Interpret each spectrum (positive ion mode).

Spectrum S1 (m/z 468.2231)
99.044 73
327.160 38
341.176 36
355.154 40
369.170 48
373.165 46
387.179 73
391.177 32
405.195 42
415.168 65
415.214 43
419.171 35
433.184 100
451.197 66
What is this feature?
C23H34NO9+; most likely C23H30O9 as [M+NH4]+. No structure assigned. Estimated probability 0.91. tR 6.8 min.
Peak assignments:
- 451.197: C23H31O9+ (loss of NH3)
- 419.171: C22H27O8+ (loss of CH7NO)
- 387.179: C22H27O6+ (loss of CH7NO3)
- 373.165: C21H25O6+ (loss of C2H9NO3)
- 369.170: C22H25O5+ (loss of CH9NO4)
- 355.154: C21H23O5+
- 341.176: C21H25O4+
- 327.160: C20H23O4+
- 99.044: C5H7O2+

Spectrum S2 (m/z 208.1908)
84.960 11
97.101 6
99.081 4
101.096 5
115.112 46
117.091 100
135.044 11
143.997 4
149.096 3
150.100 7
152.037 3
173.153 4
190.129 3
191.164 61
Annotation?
C10H26NO3+; most likely C10H22O3 as [M+NH4]+. No structure assigned. tR 6.9 min.

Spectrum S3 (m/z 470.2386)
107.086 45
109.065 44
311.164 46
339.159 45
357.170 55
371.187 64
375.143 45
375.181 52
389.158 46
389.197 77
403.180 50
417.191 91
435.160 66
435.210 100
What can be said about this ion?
The ion is C23H36NO9+. Estimated probability 1.00. tR 6.9 min.
Peak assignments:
- 417.191: C23H29O7+ (loss of 2 H2O + NH3)
- 389.197: C22H29O6+ (loss of CH7NO3)
- 375.181: C21H27O6+ (loss of C2H9NO3)
- 371.187: C22H27O5+ (loss of CH9NO4)
- 357.170: C21H25O5+
- 339.159: C21H23O4+
- 311.164: C20H23O3+
- 109.065: C7H9O+
- 107.086: C8H11+

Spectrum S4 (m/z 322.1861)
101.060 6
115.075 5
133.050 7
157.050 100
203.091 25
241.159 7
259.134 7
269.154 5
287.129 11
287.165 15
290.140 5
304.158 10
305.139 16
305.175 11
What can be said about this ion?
C14H28NO7+; most likely C14H24O7 as [M+NH4]+. No structure assigned. Estimated probability 0.89. tR 6.9 min.
Peak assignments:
- 203.091: C9H15O5+
- 157.050: C7H9O4+
- 133.050: C5H9O4+
- 115.075: C6H11O2+
- 101.060: C5H9O2+

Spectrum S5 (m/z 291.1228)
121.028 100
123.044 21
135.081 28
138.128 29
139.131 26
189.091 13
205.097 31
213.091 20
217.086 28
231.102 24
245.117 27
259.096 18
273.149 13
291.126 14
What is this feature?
C16H19O5+; most likely C16H18O5 as [M+H]+. No structure assigned. Estimated probability 0.84. tR 7.0 min.
Peak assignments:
- 291.126: C16H19O5+ (precursor)
- 259.096: C15H15O4+ (loss of CH4O)
- 245.117: C15H17O3+ (loss of CH2O2)
- 231.102: C14H15O3+ (loss of C2H4O2)
- 217.086: C13H13O3+ (loss of C3H6O2)
- 213.091: C14H13O2+ (loss of C2H6O3)
- 189.091: C12H13O2+
- 135.081: C9H11O+
- 123.044: C7H7O2+
- 121.028: C7H5O2+

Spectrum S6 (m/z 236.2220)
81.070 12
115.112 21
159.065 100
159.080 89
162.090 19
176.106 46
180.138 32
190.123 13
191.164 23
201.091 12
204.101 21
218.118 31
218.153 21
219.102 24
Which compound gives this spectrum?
Neutral losses: C2H7N to 191.164. No formula scored well. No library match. tR 7.1 min.

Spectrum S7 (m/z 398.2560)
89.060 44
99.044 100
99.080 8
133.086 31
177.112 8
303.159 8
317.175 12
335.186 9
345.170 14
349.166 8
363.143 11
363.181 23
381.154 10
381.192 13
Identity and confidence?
Fragments with one fitting formula: 133.086 C6H13O3+, 99.080 C6H11O+, 99.044 C5H7O2+, 89.060 C4H9O2+. Commonly read as 133.086 (polyethylene glycol unit), 89.060 (polyethylene glycol unit), though other structures fit. No formula scored well. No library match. tR 7.1 min.

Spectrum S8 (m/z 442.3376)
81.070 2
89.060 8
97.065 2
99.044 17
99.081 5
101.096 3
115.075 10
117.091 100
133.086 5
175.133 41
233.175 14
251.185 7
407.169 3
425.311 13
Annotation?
Likely PPG (7), CC(O)COC(C)COC(C)COC(C)COC(C)COC(C)COC(C)CO (C21H44O8, [M+NH4]+). Class: Organooxygen compounds. Estimated probability 0.74. tR 7.1 min.
Peak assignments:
- 425.311: C21H45O8+ (loss of NH3)
- 251.185: C12H27O5+
- 233.175: C12H25O4+
- 175.133: C9H19O3+
- 133.086: C6H13O3+
- 117.091: C6H13O2+
- 115.075: C6H11O2+
- 99.081: C6H11O+
- 99.044: C5H7O2+
- 89.060: C4H9O2+ (piece *COC(C)CO)
Structure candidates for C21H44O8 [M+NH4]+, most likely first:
- 74% PPG (7), CC(O)COC(C)COC(C)COC(C)COC(C)COC(C)COC(C)CO
- 4% CC(O)COCC(C)OCC(C)OCC(C)OCC(C)OCC(C)OCC(C)O
- 22% none of these

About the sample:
Source given for the study: environmental samples
Mass spectrometer: Q Exactive
Study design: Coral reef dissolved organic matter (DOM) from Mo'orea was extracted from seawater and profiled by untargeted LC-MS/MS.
Material: seawater DOM (PPL extract)
Setting: coral reef, Mo'orea
Method: Q Exactive LC-MS/MS, PPL extract
Project: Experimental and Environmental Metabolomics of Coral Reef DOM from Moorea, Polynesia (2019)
